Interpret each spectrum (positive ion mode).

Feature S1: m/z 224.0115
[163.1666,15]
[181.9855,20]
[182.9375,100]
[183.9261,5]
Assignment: Reads as inorganic or metal-containing ion. This scan alone may not settle the call. Retention time: 637 s.

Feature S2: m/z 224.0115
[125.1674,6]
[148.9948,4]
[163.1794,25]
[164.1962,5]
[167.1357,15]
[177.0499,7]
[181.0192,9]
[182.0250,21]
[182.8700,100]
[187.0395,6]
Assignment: Reads as inorganic or metal-containing ion. This scan alone may not settle the call. Retention time: 675 s.

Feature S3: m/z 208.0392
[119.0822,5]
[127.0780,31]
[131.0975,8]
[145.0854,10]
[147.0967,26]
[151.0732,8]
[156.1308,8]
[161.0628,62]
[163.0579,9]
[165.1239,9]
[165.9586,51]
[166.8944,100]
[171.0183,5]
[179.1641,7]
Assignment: Reads as inorganic or metal-containing ion. This scan alone may not settle the call. Retention time: 781 s.

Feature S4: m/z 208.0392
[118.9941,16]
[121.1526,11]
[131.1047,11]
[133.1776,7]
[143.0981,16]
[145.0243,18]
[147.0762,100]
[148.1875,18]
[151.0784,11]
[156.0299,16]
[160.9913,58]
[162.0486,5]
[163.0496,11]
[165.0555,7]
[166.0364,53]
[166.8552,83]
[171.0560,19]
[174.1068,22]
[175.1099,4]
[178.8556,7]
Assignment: Reads as inorganic or metal-containing ion. This scan alone may not settle the call. Retention time: 828 s.

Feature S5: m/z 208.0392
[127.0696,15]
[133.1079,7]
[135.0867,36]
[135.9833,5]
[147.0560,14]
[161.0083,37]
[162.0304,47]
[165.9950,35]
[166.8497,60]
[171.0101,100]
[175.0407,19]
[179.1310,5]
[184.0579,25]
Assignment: Reads as inorganic or metal-containing ion. This scan alone may not settle the call. Retention time: 870 s.

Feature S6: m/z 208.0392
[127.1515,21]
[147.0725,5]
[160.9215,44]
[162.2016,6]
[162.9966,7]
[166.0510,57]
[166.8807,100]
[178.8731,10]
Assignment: Reads as inorganic or metal-containing ion. This scan alone may not settle the call. Retention time: 897 s.

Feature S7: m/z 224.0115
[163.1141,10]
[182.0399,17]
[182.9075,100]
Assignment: Reads as inorganic or metal-containing ion. This scan alone may not settle the call. Retention time: 958 s.

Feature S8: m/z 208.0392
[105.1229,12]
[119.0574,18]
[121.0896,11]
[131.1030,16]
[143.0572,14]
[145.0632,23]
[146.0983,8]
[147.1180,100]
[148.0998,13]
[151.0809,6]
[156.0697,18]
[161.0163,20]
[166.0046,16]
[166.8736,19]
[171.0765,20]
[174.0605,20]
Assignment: Reads as inorganic or metal-containing ion. This scan alone may not settle the call. Retention time: 975 s.

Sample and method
Organism or sample type: Thalassiosira pseudonana
Mass spectrometer: Thermo Scientific LTQ FT Ultra
Extract: 90:10 water:acetonitrile
Method: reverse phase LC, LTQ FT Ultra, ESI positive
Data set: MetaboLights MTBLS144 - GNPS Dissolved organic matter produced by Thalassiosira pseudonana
Keywords: Thalassiosira pseudonana
